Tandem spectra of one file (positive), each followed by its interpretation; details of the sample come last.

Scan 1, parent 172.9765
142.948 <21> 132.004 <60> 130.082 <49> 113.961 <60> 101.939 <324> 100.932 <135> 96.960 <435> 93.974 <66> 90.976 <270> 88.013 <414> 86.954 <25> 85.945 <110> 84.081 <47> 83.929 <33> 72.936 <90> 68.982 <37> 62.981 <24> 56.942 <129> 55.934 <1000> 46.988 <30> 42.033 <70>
Likely inorganic or metal-containing ion. (p = 0.80). Retention time: 0.8 min.

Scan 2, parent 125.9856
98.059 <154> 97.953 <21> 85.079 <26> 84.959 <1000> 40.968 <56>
Likely inorganic or metal-containing ion. This scan alone may not settle the call. (p = 0.78). Retention time: 0.8 min.

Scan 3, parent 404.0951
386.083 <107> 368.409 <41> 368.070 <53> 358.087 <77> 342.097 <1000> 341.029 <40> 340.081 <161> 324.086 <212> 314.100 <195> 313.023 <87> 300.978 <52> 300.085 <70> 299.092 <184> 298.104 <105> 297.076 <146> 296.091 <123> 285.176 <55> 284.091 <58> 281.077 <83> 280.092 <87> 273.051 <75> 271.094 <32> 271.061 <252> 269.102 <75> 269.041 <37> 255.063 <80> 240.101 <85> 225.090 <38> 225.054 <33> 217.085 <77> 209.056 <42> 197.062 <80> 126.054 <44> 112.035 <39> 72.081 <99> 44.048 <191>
Likely metal adduct ion. (p = 0.54). Retention time: 0.8 min.

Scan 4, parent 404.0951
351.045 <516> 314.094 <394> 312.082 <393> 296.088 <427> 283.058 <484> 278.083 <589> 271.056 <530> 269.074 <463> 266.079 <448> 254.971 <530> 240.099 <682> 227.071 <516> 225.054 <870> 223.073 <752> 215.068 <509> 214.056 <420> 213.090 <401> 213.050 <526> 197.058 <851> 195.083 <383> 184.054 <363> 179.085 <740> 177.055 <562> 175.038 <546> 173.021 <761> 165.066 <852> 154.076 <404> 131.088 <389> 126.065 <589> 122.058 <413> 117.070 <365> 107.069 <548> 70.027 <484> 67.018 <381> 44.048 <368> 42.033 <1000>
Likely metal adduct ion. This scan alone may not settle the call. (p = 0.68). Retention time: 0.8 min.

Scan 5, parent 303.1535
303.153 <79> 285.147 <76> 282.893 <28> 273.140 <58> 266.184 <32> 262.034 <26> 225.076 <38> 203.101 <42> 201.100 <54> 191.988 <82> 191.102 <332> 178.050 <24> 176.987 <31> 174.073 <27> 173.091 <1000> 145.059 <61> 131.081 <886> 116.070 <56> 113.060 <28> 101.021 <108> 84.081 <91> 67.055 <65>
Ion formula probably C13H23N2O6+. (p = 0.77). Retention time: 0.8 min.
Peaks: m/z 303.153 C13H23N2O6+ precursor; m/z 285.147 C13H21N2O5+; m/z 203.101 C8H15N2O4+; m/z 201.100 C12H13N2O+; m/z 191.102 C7H15N2O4+; m/z 173.091 C7H13N2O3+; m/z 145.059 C5H9N2O3+; m/z 131.081 C5H11N2O2+; m/z 116.070 C5H10NO2+; m/z 84.081 C5H10N+; m/z 67.055 C5H7+

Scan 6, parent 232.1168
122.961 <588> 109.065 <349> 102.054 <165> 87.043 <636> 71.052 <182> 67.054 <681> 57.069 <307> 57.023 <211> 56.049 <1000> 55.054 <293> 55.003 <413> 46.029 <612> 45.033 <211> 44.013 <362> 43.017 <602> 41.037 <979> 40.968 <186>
Likely formula C10H17NO5 ([M+H]+, ion C10H18NO5+). This scan alone may not settle the call. (p = 0.90). Retention time: 0.8 min.
Candidates for C10H17NO5 [M+H]+, with the chance of each: CC(=CC(=O)N(O)CCCC(=O)O)CCO (in silico): 0.14; none of these: 0.86
Peaks: m/z 109.065 C7H9O+; m/z 102.054 C4H8NO2+; m/z 87.043 C4H7O2+; m/z 67.054 C5H7+; m/z 57.069 C4H9+; m/z 56.049 C3H6N+; m/z 55.054 C4H7+; m/z 46.029 CH4NO+; m/z 45.033 C2H5O+; m/z 44.013 CH2NO+; m/z 43.017 C2H3O+; m/z 41.037 C3H5+

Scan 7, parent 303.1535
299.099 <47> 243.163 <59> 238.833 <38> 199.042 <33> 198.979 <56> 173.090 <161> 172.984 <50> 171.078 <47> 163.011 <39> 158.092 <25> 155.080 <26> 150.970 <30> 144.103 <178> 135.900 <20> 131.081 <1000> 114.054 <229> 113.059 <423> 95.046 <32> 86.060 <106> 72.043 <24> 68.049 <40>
Ion formula probably C13H23N2O6+. This scan alone may not settle the call. (p = 0.75). Retention time: 0.8 min.
Peaks: m/z 173.090 C7H13N2O3+; m/z 171.078 C7H11N2O3+; m/z 144.103 C7H14NO2+; m/z 131.081 C5H11N2O2+; m/z 114.054 C5H8NO2+; m/z 113.059 C6H9O2+; m/z 86.060 C4H8NO+; m/z 68.049 C4H6N+

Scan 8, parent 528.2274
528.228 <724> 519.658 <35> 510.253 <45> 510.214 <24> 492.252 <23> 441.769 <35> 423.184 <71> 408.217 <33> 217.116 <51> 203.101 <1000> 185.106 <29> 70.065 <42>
Likely formula C22H33N5O10 ([M+H]+, ion C22H34N5O10+). This scan alone may not settle the call. (p = 0.77). Retention time: 0.8 min.
Candidates for C22H33N5O10 [M+H]+, with the chance of each: CC(C)C(NC(=O)C(CC(=O)O)NC(=O)C1CCC(=O)N1)C(=O)N1CCCC1C(=O)NC(CO)C(=O)O (in silico): 0.11; none of these: 0.89
Peaks: m/z 528.228 C22H34N5O10+ precursor; m/z 203.101 C8H15N2O4+; m/z 70.065 C4H8N+

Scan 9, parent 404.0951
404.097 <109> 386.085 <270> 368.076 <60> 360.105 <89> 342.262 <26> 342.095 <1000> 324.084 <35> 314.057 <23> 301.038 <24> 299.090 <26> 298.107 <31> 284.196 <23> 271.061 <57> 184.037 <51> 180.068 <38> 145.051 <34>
Likely metal adduct ion. (p = 0.71). Retention time: 0.8 min.

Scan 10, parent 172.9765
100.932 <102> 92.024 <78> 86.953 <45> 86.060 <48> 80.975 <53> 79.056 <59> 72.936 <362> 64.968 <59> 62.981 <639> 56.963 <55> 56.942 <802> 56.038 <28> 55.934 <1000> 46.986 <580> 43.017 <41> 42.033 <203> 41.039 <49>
Likely inorganic or metal-containing ion. (p = 0.80). Retention time: 0.8 min.

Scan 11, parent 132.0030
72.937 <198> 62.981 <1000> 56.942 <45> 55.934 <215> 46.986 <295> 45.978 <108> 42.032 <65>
Likely inorganic or metal-containing ion. (p = 0.80). Retention time: 0.8 min.

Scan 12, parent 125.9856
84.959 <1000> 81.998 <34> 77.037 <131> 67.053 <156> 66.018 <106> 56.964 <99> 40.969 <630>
Likely inorganic or metal-containing ion. This scan alone may not settle the call. (p = 0.78). Retention time: 0.8 min.

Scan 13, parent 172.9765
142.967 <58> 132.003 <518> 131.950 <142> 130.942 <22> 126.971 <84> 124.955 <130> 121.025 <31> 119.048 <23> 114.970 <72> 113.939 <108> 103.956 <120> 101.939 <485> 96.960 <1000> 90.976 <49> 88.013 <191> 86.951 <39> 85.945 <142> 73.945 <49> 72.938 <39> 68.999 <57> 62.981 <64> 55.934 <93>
Likely inorganic or metal-containing ion. (p = 0.80). Retention time: 0.8 min.

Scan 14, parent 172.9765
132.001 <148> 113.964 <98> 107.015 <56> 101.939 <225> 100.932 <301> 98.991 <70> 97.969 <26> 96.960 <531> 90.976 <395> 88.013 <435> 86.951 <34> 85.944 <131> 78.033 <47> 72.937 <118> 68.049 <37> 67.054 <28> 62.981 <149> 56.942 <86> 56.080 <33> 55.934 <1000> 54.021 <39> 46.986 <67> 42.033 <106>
Likely inorganic or metal-containing ion. (p = 0.80). Retention time: 0.8 min.

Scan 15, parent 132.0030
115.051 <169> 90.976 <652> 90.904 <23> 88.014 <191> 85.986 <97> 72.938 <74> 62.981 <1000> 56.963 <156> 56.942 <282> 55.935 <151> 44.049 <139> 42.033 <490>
Likely inorganic or metal-containing ion. (p = 0.80). Retention time: 0.8 min.

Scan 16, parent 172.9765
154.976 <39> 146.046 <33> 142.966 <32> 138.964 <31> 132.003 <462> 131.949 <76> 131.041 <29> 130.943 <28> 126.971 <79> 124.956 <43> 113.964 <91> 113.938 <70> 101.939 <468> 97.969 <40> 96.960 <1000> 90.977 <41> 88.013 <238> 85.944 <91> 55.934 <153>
Likely inorganic or metal-containing ion. (p = 0.80). Retention time: 0.8 min.

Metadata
Source: Penicillium atrosanguineum
Mass spectrometer: 6545 Q-TOF LC/MS
Genotype: wild type
Extract: methanol 1:1
Medium: PDB MP
Strain: 34669
Time: 11 days
Title: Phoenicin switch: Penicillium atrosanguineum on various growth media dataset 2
